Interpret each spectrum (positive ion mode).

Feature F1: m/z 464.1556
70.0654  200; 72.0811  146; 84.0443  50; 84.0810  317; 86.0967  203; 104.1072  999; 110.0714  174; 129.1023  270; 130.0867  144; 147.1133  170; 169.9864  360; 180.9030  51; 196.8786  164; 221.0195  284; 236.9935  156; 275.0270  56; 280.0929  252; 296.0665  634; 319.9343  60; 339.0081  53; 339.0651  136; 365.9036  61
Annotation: By mass alone: 147.1133 C6H15N2O2+, 130.0867 C6H12NO2+, 110.0714 C5H8N3+, 104.1072 C5H14NO+, 86.0967 C5H12N+, 84.0810 C5H10N+, 84.0443 C4H6NO+, 72.0811 C4H10N+, 70.0654 C4H8N+. Often a marker: 110.0714 (histidine immonium), 104.1072 (choline), 86.0967 (leucine or isoleucine immonium); isomers are possible. No confident formula. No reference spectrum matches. It comes off at 0.3 min.

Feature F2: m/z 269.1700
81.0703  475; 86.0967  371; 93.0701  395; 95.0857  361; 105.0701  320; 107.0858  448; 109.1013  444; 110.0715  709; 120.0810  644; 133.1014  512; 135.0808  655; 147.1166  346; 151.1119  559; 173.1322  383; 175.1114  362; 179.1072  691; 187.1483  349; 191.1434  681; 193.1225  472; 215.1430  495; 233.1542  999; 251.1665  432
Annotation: By mass alone: 135.0808 C9H11O+, 133.1014 C10H13+, 120.0810 C8H10N+, 109.1013 C8H13+, 107.0858 C8H11+, 105.0701 C8H9+, 95.0857 C7H11+, 93.0701 C7H9+, 86.0967 C5H12N+, 81.0703 C6H9+. Often a marker: 120.0810 (phenylalanine immonium), 86.0967 (leucine or isoleucine immonium); isomers are possible. No confident formula. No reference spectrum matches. It comes off at 2.3 min.

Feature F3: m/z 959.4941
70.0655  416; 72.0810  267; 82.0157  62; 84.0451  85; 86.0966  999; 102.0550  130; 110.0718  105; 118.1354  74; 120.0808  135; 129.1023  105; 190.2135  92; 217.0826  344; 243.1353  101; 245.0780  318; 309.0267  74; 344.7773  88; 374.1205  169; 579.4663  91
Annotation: By mass alone: 120.0808 C8H10N+, 102.0550 C4H8NO2+, 86.0966 C5H12N+, 84.0451 C4H6NO+, 72.0810 C4H10N+, 70.0655 C4H8N+. Often a marker: 86.0966 (leucine or isoleucine immonium), 70.0655 (proline immonium); isomers are possible. No confident formula. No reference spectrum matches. It comes off at 3.7 min.

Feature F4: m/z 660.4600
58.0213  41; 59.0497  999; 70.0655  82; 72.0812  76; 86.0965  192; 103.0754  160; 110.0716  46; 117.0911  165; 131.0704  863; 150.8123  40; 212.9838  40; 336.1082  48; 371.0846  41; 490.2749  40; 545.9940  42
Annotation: By mass alone: 86.0965 C5H12N+, 72.0812 C4H10N+, 70.0655 C4H8N+, 59.0497 C3H7O+. Often a marker: 86.0965 (leucine or isoleucine immonium); isomers are possible. No confident formula. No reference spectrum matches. It comes off at 5.0 min.

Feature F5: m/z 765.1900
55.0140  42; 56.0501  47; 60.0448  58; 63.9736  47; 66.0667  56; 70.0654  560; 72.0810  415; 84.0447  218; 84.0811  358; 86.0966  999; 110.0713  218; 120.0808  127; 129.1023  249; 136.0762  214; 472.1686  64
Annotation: By mass alone: 136.0762 C8H10NO+, 120.0808 C8H10N+, 110.0713 C5H8N3+, 86.0966 C5H12N+, 84.0811 C5H10N+, 84.0447 C4H6NO+, 72.0810 C4H10N+, 70.0654 C4H8N+, 60.0448 C2H6NO+. Often a marker: 136.0762 (tyrosine immonium), 110.0713 (histidine immonium), 86.0966 (leucine or isoleucine immonium); isomers are possible. No confident formula. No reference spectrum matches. It comes off at 5.2 min.

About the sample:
Sample origin: Mus musculus
MS platform: Q Exactive
Run details: method: reverse phase C18, positive ESI, Q Exactive; extract: methanol-water (1:1); material: caecum
Title: ABX 3D Mouse Plates 1-16
